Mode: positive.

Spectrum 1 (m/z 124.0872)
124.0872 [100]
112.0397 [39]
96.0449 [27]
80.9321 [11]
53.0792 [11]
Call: Ion formula probably C6H10N3+. RT = 438 s

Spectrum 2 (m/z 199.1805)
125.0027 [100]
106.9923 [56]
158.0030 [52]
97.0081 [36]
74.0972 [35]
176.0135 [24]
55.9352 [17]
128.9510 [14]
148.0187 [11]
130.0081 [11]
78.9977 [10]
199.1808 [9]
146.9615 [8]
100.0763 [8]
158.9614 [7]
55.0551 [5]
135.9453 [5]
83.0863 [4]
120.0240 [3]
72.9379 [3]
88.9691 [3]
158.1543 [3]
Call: Ion formula probably C11H23N2O+. Much of the strong signal is not assigned to this ion. RT = 440 s

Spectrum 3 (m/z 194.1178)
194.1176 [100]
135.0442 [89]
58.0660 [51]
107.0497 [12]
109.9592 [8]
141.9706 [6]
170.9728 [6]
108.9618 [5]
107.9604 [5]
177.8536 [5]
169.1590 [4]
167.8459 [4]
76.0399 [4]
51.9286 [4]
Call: Losses from the precursor: C3H9N to 135.0442. Main product ions: 135.0442 C8H7O2+, 107.0497 C7H7O+, 76.0399 C2H6NO2+, 58.0660 C3H8N+. Tentatively (4-carboxyphenyl)methyl-trimethylazanium, C[N+](C)(C)Cc1ccc(C(=O)O)cc1 (C11H16NO2, [M]+). Confidence 0.55. RT = 443 s.
Ranked candidates for C11H16NO2 [M]+: (4-carboxyphenyl)methyl-trimethylazanium, C[N+](C)(C)Cc1ccc(C(=O)O)cc1 0.55; (3-carboxyphenyl)methyl-trimethylazanium, C[N+](C)(C)Cc1cccc(C(=O)O)c1 0.06; none of these 0.39

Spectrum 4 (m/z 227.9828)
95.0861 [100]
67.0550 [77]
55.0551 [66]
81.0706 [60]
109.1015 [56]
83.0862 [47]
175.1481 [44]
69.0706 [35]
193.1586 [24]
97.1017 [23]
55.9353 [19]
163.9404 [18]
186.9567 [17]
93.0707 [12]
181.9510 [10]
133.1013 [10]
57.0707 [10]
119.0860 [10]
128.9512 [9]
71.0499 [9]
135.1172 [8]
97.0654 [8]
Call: Likely inorganic or metal-containing ion. This scan alone may not settle the call. Confidence 0.78. RT = 444 s

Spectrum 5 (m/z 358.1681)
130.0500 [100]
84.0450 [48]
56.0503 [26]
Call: Small ions: 130.0500 C5H8NO3+, 84.0450 C4H6NO+, 56.0503 C3H6N+. Often a marker: 84.0450 (glutamate or glutamine fragment); isomers are possible. Ranked ion formulas (unconfirmed): C17H28NO5S+ 0.82. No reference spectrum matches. RT = 446 s

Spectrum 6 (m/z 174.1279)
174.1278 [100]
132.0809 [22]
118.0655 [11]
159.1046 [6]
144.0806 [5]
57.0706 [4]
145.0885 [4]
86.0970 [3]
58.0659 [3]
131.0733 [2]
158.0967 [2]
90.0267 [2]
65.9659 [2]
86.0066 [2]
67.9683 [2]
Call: Losses from the precursor: C3H6 to 132.0809, C4H8 to 118.0655. [M+H]+ of C12H15N, probably 2,2,4-Trimethyl-1,2-dihydroquinoline, CC1=CC(C)(C)Nc2ccccc21. Confidence 0.80. RT = 447 s.
Ranked candidates for C12H15N [M+H]+: 2,2,4-Trimethyl-1,2-dihydroquinoline, CC1=CC(C)(C)Nc2ccccc21 0.80; none of these 0.20

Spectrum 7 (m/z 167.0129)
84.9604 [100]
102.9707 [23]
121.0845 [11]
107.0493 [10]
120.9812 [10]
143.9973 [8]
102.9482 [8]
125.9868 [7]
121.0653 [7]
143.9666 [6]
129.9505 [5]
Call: Likely inorganic or metal-containing ion. Confidence 0.80. RT = 449 s

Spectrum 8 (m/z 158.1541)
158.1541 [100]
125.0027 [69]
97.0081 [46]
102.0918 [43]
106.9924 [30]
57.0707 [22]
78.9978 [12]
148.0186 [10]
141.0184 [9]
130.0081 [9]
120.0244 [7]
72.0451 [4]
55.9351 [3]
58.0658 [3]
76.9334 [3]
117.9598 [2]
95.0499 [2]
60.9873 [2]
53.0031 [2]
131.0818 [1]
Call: Losses from the precursor: C4H8 to 102.0918. Fragment formulas: 102.0918 C5H12NO+, 57.0707 C4H9+. Ion C9H20NO+, likely [M+H]+ of C9H19NO; structure open. RT = 451 s

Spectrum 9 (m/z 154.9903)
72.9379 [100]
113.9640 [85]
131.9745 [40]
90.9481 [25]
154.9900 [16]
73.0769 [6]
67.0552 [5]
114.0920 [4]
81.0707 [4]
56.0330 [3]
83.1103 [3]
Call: Likely inorganic or metal-containing ion. Confidence 0.80. RT = 453 s

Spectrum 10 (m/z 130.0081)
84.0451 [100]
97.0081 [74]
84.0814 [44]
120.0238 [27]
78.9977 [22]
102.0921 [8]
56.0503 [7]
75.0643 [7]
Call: Reads as aluminium adduct ion (AlC3H5NO3+). Confidence 0.52. RT = 457 s

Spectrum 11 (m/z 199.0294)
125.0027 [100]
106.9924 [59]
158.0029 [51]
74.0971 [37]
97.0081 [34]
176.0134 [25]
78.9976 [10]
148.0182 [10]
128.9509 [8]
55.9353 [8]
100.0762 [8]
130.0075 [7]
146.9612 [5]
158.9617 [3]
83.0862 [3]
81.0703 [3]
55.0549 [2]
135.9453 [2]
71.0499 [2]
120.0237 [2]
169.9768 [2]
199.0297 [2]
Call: No formula scored well. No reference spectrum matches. RT = 457 s

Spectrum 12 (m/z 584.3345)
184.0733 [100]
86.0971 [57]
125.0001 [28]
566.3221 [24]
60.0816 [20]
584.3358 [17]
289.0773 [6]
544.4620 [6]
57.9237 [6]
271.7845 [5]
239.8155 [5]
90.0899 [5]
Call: Likely the lipid PC 22:5 (C30H50NO8P, [M+H]+). Confidence 0.74. RT = 458 s

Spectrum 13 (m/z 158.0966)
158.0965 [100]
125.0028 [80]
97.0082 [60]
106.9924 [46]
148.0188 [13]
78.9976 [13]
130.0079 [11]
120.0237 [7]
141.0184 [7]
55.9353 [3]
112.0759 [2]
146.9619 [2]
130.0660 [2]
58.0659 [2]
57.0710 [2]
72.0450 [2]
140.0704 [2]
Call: Ion formula probably C11H12N+. Possibly formed in the source. Much of the strong signal is not assigned to this ion. RT = 459 s

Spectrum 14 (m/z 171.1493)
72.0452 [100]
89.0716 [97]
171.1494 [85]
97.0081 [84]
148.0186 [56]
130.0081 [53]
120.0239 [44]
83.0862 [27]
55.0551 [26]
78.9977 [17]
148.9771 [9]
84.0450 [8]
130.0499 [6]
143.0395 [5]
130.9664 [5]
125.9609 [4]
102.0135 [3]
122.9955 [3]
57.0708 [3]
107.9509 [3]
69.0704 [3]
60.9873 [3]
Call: Main product ions: 89.0716 C3H9N2O+, 83.0862 C6H11+, 72.0452 C3H6NO+. Ion C9H19N2O+, likely [M+H]+ of C9H18N2O; structure open. RT = 463 s

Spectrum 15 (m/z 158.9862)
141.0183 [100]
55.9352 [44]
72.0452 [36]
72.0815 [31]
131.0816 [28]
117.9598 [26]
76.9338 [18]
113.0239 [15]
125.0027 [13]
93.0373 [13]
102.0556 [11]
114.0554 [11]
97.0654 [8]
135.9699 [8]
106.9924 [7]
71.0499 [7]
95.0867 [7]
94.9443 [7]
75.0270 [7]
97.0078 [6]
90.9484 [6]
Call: No formula scored well. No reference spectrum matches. RT = 465 s

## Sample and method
Source: Mus musculus
MS platform: Q Exactive
Preparation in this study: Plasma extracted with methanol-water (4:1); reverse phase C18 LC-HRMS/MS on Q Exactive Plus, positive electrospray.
Material: blood plasma
Strain: C57Bl/6j
Health: healthy
Treatment: control diet
Method: C18 positive, Q Exactive Plus
Extract: methanol-water (4:1)
Title: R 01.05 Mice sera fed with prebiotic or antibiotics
Keywords: C57Bl/6, Mice, plasma
